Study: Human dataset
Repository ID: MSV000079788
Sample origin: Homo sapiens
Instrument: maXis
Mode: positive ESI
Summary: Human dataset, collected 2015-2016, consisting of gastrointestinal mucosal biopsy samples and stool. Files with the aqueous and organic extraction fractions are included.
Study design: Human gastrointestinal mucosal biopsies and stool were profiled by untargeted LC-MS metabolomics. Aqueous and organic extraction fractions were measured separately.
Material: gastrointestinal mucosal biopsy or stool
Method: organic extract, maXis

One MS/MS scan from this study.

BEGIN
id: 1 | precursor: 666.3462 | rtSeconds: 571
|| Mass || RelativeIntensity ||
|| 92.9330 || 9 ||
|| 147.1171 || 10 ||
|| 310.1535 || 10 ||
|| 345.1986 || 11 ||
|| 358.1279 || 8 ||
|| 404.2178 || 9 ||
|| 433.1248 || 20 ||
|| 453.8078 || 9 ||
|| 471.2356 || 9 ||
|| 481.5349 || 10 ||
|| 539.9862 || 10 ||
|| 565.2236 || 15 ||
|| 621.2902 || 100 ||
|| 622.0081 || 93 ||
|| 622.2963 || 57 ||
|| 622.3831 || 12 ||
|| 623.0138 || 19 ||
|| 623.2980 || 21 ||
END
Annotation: Neutral losses: C2H7N to 621.2902. Fragments with one fitting formula: 147.1171 C11H15+. Formula: undetermined. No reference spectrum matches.
